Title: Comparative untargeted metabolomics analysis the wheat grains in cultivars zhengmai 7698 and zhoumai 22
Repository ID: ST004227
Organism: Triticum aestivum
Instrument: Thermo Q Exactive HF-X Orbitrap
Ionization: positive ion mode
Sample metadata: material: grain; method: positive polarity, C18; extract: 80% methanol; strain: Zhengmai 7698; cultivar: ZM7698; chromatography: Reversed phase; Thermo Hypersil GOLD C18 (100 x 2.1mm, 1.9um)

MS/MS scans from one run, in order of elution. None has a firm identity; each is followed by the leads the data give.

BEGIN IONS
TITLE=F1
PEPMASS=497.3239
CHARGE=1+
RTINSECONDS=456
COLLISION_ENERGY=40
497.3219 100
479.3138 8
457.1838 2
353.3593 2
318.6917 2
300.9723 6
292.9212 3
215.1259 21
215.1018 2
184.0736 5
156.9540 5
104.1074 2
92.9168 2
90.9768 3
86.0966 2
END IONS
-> Losses from the precursor: H2O to 479.3138. Low-mass fragments fit 104.1074 C5H14NO+, 86.0966 C5H12N+.

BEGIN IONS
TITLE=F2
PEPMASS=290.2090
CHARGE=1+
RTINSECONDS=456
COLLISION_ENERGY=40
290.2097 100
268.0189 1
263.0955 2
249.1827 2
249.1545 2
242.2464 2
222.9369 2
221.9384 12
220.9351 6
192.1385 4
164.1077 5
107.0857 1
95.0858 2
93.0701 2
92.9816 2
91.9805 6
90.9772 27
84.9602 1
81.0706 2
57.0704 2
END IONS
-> Low-mass fragments fit 107.0857 C8H11+, 95.0858 C7H11+, 93.0701 C7H9+, 81.0706 C6H9+, 57.0704 C4H9+.

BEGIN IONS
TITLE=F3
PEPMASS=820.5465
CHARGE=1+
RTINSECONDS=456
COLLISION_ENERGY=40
820.5494 59 precursor
761.4666 100
709.2321 14
663.1119 16
637.4799 97
588.5320 14 C36H71NNaO3+
386.7995 14
366.0635 13
300.9879 25
300.9378 26
191.0997 13
146.9818 64 C2H5NaO4P+
123.1532 14
86.0969 76 C5H12N+
81.0705 26 C6H9+
79.0548 12 C6H7+
75.9405 13
71.0737 14
67.0548 32 C5H7+
END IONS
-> Best ion formula, uncertain: C44H80NNaO9P+.

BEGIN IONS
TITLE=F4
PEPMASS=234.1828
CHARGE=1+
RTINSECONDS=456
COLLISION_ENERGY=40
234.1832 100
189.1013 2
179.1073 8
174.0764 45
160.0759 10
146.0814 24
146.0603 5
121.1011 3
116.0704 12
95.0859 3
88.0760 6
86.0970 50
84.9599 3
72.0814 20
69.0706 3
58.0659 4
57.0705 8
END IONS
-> The ion is C13H25NNaO+. Another ion of the same compound would help confirm this. The spectrum may be mixed.

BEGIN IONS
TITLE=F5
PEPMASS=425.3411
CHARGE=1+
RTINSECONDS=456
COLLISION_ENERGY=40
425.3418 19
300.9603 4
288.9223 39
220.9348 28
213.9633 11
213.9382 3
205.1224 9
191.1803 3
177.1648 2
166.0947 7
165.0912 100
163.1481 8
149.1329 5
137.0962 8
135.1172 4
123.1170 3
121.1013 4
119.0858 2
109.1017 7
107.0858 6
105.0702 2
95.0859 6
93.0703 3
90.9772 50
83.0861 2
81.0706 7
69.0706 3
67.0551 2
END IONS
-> C29H45O2+; most likely C29H44O2 as [M+H]+. No structure assigned. The spectrum may be mixed.

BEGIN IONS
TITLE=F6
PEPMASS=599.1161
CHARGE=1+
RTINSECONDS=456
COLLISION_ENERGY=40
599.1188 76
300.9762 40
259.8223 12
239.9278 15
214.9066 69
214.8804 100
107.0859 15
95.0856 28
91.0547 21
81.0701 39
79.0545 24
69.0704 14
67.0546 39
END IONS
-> Low-mass fragments fit 107.0859 C8H11+, 95.0856 C7H11+, 91.0547 C7H7+, 81.0701 C6H9+, 79.0545 C6H7+, 69.0704 C5H9+, 67.0546 C5H7+. The spectrum may be mixed.

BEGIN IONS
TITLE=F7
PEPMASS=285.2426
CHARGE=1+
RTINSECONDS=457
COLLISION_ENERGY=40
285.2420 8 precursor
271.2269 100 C16H31O3+ (loss of CH2)
270.0506 11
253.2162 10 C16H29O2+ (loss of CH4O)
253.0676 6
242.0571 18
235.2057 9 C16H27O+ (loss of CH6O2)
225.2204 13
217.1956 14 C16H25+ (loss of CH8O3)
217.1178 11
207.2110 8 C15H27+ (loss of C2H6O3)
147.1168 7 C11H15+
137.1322 6 C10H17+
135.1164 10 C10H15+
133.1016 8 C10H13+
123.1168 9 C9H15+
121.1010 12 C9H13+
111.1170 8 C8H15+
109.1016 24 C8H13+
99.0805 10 C6H11O+
97.1011 17 C7H13+
95.0860 34 C7H11+
93.0703 9 C7H9+
90.9771 9
85.0650 14 C5H9O+
84.9602 7
83.0858 15 C6H11+
81.0705 27 C6H9+
80.9481 13
71.0859 12 C5H11+
71.0495 12 C4H7O+
69.0707 24 C5H9+
67.0546 16 C5H7+
57.0705 19 C4H9+
57.0341 16 C3H5O+
55.0549 15 C4H7+
END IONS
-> C17H33O3+; most likely C17H32O3 as [M+H]+. No structure assigned.
Candidates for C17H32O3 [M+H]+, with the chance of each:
  methyl 12-oxohexadecanoate, CCCCC(=O)CCCCCCCCCCC(=O)OC: 0.10
  methyl 11-oxohexadecanoate, CCCCCC(=O)CCCCCCCCCC(=O)OC: 0.03
  none of these: 0.87

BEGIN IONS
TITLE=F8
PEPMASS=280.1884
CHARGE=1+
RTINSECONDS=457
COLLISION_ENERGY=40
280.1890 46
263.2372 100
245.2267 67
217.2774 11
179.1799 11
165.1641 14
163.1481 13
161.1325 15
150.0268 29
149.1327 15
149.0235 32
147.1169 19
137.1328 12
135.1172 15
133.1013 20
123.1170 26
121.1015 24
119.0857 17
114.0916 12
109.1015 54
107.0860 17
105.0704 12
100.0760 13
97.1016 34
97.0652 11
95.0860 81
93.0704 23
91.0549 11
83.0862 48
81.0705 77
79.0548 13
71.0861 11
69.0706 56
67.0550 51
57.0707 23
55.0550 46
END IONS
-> Low-mass fragments fit 165.1641 C12H21+, 137.1328 C10H17+, 123.1170 C9H15+, 114.0916 C6H12NO+, 109.1015 C8H13+, 100.0760 C5H10NO+, 97.1016 C7H13+, 97.0652 C6H9O+, 95.0860 C7H11+, 83.0862 C6H11+, 81.0705 C6H9+, 79.0548 C6H7+, 71.0861 C5H11+, 69.0706 C5H9+, 67.0550 C5H7+, 57.0707 C4H9+, 55.0550 C4H7+. The spectrum may be mixed.

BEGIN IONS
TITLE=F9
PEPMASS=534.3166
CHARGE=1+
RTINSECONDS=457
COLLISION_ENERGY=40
534.3163 38 precursor
475.2432 53 C21H41NaO8P+ (loss of C3H9N)
431.2177 2
351.2502 4
329.2668 2
262.9224 4
215.8276 8
176.9921 2
146.9818 18 C2H5NaO4P+
104.1074 100 C5H14NO+
86.0970 20 C5H12N+
71.0734 3
64.9781 4
60.0813 3
END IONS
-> A weak lead: LPC 16:0;O, C24H50NO8P, [M+Na]+.

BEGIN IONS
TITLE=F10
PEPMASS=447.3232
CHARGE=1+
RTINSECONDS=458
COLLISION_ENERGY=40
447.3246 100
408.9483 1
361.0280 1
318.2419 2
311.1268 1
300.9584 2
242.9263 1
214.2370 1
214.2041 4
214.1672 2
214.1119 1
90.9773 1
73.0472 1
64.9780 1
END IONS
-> The ion is C29H44NaO2+. Another ion of the same compound would help confirm this.

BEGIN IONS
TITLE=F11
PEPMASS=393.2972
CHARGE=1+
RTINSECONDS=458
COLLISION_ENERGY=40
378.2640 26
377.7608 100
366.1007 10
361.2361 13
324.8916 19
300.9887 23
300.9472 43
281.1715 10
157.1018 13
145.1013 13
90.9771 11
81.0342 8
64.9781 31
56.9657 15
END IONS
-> Low-mass fragments fit 157.1018 C12H13+, 145.1013 C11H13+, 81.0342 C5H5O+. The spectrum may be mixed.

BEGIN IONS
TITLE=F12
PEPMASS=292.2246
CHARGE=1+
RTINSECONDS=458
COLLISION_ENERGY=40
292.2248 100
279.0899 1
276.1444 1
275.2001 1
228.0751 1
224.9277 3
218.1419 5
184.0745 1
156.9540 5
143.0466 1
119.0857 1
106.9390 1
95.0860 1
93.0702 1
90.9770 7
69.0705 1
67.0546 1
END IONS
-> Low-mass fragments fit 95.0860 C7H11+, 69.0705 C5H9+, 67.0546 C5H7+.

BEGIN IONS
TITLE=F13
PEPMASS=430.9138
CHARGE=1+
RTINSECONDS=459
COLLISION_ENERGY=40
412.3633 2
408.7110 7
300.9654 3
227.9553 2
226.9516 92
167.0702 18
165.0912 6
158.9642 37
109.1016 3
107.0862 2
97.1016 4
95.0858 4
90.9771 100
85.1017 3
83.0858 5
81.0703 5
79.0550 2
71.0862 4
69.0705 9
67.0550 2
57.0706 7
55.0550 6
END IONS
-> Likely inorganic or metal-containing ion.

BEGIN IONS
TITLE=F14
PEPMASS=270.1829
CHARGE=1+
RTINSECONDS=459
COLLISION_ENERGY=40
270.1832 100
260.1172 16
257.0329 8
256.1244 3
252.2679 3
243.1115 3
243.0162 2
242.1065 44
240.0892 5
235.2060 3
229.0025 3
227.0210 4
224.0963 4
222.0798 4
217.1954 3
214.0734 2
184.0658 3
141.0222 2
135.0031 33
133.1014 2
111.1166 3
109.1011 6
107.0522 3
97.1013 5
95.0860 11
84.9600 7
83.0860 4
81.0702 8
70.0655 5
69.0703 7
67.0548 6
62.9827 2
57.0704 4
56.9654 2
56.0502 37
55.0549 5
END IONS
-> The ion is C16H25NNaO+. Another ion of the same compound would help confirm this.

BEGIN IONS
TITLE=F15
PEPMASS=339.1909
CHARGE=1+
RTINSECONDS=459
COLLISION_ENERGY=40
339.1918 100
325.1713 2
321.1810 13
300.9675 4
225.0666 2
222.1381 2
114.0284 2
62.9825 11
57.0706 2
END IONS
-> Losses from the precursor: H2O to 321.1810. Low-mass fragments fit 57.0706 C4H9+. The spectrum may be mixed.

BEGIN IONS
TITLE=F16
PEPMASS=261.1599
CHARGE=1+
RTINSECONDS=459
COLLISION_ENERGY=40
261.1594 100 precursor
243.2108 29
213.8455 15
201.1640 3
187.1483 7 C14H19+ (loss of CH2N2O2)
177.1641 4 C13H21+ (loss of C2N2O2)
175.1481 5 C13H19+ (loss of C2H2N2O2)
173.1327 11 C13H17+ (loss of C2H4N2O2)
163.1481 15 C12H19+ (loss of C3H2N2O2)
161.1327 10 C12H17+
159.1169 11 C12H15+
149.1326 24 C11H17+
147.1168 11 C11H15+
145.1012 14 C11H13+
135.1169 34 C10H15+
133.1013 12 C10H13+
131.0857 14 C10H11+
123.1169 5 C9H15+
121.1014 41 C9H13+
119.0857 14 C9H11+
117.0703 6 C9H9+
114.0916 7 C6H12NO+
109.1015 11 C8H13+
107.0859 45 C8H11+
105.0702 14 C8H9+
98.0968 49 C6H12N+
95.0860 31 C7H11+
93.0703 59 C7H9+
91.0547 18 C7H7+
83.0859 6 C6H11+
81.0704 34 C6H9+
79.0548 41 C6H7+
69.0706 10 C5H9+
67.0549 26 C5H7+
57.0706 4 C4H9+
55.0549 10 C4H7+
END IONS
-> C15H21N2O2+; most likely C15H20N2O2 as [M+H]+. No structure assigned. The spectrum may be mixed.
